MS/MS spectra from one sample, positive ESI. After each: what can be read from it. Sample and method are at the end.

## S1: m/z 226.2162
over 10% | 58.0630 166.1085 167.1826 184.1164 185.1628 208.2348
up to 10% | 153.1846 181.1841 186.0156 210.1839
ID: Best ion formula, uncertain: C14H28NO+. Another ion of the same compound would help confirm this. Some main peaks are unassigned, so the spectrum may be mixed. It comes off at 84.0 min.

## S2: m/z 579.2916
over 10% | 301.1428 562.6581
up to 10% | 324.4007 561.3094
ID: Best ion formula, uncertain: C32H44NaO8+. It comes off at 84.4 min.
Assigned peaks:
  301.1428 C18H21O4+

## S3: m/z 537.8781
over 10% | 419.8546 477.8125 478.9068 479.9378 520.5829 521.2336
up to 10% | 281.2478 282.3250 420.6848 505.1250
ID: Likely inorganic or metal-containing ion. This scan alone may not settle the call. It comes off at 84.5 min.

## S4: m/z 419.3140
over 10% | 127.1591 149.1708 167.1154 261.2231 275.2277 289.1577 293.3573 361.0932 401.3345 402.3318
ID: Best ion formula, uncertain: C26H43O4+. This scan alone may not settle the call. Some main peaks are unassigned, so the spectrum may be mixed. It comes off at 84.6 min.

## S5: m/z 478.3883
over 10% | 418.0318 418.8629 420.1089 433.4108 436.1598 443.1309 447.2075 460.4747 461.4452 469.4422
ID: Best ion formula, uncertain: C29H52NO4+. This scan alone may not settle the call. Some main peaks are unassigned, so the spectrum may be mixed. It comes off at 84.6 min.

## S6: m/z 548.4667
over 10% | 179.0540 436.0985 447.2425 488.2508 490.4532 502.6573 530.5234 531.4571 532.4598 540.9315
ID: Ion formula C34H62NO4+; adduct and structure open. This scan alone may not settle the call. Some main peaks are unassigned, so the spectrum may be mixed. It comes off at 84.6 min.

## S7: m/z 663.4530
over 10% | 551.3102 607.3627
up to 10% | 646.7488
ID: Ion formula C42H64O4P+; adduct and structure open. This scan alone may not settle the call. Some main peaks are unassigned, so the spectrum may be mixed. It comes off at 84.7 min.

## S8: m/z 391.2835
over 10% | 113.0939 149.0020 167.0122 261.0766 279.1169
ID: Best ion formula, uncertain: C24H39O4+. Some main peaks are unassigned, so the spectrum may be mixed. It comes off at 84.7 min.

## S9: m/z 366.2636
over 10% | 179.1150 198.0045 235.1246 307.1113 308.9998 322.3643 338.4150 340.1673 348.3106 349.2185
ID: Best ion formula, uncertain: C21H36NO4+. This scan alone may not settle the call. Some main peaks are unassigned, so the spectrum may be mixed. It comes off at 84.9 min.

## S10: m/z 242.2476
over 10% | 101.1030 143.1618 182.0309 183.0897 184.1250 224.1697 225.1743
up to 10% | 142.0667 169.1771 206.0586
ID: Best ion formula, uncertain: C15H32NO+. Some main peaks are unassigned, so the spectrum may be mixed. It comes off at 84.9 min.

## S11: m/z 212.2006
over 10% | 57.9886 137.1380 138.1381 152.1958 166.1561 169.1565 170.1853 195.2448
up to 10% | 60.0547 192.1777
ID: Best ion formula, uncertain: C13H26NO+. Some main peaks are unassigned, so the spectrum may be mixed. It comes off at 85.0 min.

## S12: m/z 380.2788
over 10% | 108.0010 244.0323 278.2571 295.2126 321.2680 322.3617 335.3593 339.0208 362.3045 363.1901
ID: Best ion formula, uncertain: C22H38NO4+. Some main peaks are unassigned, so the spectrum may be mixed. It comes off at 85.0 min.

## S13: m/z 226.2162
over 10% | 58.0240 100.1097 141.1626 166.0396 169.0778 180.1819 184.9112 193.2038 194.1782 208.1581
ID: Best ion formula, uncertain: C14H28NO+. Another ion of the same compound would help confirm this. Some main peaks are unassigned, so the spectrum may be mixed. It comes off at 85.1 min.

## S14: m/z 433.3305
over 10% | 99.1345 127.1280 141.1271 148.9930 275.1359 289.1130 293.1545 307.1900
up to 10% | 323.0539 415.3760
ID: Best ion formula, uncertain: C27H45O4+. This scan alone may not settle the call. Some main peaks are unassigned, so the spectrum may be mixed. It comes off at 85.3 min.

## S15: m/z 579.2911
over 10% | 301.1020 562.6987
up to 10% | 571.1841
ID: Best ion formula, uncertain: C32H44NaO8+. It comes off at 85.5 min.
Assigned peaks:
  301.1020 C24H13+

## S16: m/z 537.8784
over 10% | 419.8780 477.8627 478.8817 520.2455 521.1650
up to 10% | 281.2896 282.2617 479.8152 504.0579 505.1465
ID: Likely inorganic or metal-containing ion. This scan alone may not settle the call. It comes off at 85.6 min.

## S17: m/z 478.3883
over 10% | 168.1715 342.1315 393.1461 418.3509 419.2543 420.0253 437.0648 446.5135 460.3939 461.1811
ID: Best ion formula, uncertain: C29H52NO4+. This scan alone may not settle the call. Some main peaks are unassigned, so the spectrum may be mixed. It comes off at 85.7 min.

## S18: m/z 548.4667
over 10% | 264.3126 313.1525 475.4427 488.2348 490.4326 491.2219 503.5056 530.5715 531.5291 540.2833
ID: Best ion formula, uncertain: C34H62NO4+. This scan alone may not settle the call. Some main peaks are unassigned, so the spectrum may be mixed. It comes off at 85.7 min.

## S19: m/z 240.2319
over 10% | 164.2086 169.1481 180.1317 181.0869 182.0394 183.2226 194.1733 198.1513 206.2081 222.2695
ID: Best ion formula, uncertain: C15H30NO+. This scan alone may not settle the call. Some main peaks are unassigned, so the spectrum may be mixed. It comes off at 85.7 min.

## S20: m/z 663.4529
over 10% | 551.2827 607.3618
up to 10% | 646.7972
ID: Ion formula C42H64O4P+; adduct and structure open. This scan alone may not settle the call. Some main peaks are unassigned, so the spectrum may be mixed. It comes off at 85.8 min.

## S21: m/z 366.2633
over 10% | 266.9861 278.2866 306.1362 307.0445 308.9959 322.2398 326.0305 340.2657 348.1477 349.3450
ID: Best ion formula, uncertain: C21H36NO4+. Some main peaks are unassigned, so the spectrum may be mixed. It comes off at 85.9 min.

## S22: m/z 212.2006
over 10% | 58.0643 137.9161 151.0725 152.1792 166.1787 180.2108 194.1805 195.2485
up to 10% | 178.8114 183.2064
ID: Best ion formula, uncertain: C13H26NO+. Some main peaks are unassigned, so the spectrum may be mixed. It comes off at 86.1 min.

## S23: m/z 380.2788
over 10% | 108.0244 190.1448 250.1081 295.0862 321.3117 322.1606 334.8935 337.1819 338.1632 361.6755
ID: Best ion formula, uncertain: C22H38NO4+. This scan alone may not settle the call. Some main peaks are unassigned, so the spectrum may be mixed. It comes off at 86.1 min.

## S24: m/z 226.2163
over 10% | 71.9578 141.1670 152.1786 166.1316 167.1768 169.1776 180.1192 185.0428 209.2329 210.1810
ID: Best ion formula, uncertain: C14H28NO+. Another ion of the same compound would help confirm this. Some main peaks are unassigned, so the spectrum may be mixed. It comes off at 86.1 min.

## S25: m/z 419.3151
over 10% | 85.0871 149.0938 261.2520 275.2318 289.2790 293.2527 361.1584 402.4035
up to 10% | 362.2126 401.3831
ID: Best ion formula, uncertain: C26H43O4+. This scan alone may not settle the call. Some main peaks are unassigned, so the spectrum may be mixed. It comes off at 86.3 min.

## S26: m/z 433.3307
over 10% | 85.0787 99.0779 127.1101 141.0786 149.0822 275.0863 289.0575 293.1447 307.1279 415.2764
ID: Best ion formula, uncertain: C27H45O4+. This scan alone may not settle the call. Some main peaks are unassigned, so the spectrum may be mixed. It comes off at 86.4 min.

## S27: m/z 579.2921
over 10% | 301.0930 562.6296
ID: Best ion formula, uncertain: C32H44NaO8+. This scan alone may not settle the call. It comes off at 86.5 min.
Assigned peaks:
  301.0930 C13H17O8+

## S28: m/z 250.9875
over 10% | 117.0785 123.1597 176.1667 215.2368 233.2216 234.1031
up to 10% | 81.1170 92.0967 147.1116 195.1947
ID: Likely inorganic or metal-containing ion. This scan alone may not settle the call. It comes off at 86.6 min.

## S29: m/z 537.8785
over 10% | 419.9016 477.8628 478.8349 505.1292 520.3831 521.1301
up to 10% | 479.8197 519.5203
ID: Likely inorganic or metal-containing ion. This scan alone may not settle the call. It comes off at 86.6 min.

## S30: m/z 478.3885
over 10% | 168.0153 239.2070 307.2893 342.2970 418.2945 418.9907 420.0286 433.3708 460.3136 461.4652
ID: Best ion formula, uncertain: C29H52NO4+. This scan alone may not settle the call. Some main peaks are unassigned, so the spectrum may be mixed. It comes off at 86.7 min.

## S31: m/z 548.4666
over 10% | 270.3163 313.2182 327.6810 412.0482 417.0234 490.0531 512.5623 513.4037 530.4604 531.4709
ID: Best ion formula, uncertain: C34H62NO4+. It comes off at 86.8 min.

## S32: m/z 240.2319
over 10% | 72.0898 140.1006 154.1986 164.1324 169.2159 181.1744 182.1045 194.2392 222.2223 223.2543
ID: Best ion formula, uncertain: C15H30NO+. Some main peaks are unassigned, so the spectrum may be mixed. It comes off at 86.8 min.

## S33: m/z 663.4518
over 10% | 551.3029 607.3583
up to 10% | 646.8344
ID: Ion formula C42H64O4P+; adduct and structure open. This scan alone may not settle the call. Some main peaks are unassigned, so the spectrum may be mixed. It comes off at 86.8 min.

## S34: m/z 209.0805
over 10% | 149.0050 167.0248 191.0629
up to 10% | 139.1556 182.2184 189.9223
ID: Best ion formula, uncertain: C11H13O4+. Some main peaks are unassigned, so the spectrum may be mixed. It comes off at 86.9 min.

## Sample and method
Source: Homo sapiens
Acquired on: LTQ Orbitrap Velos
Method: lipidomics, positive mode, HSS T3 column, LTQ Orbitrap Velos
Treatment: icMERS-CoV infection
Time: 24 h
Extract: MPLEx chloroform phase (lipids)
Material: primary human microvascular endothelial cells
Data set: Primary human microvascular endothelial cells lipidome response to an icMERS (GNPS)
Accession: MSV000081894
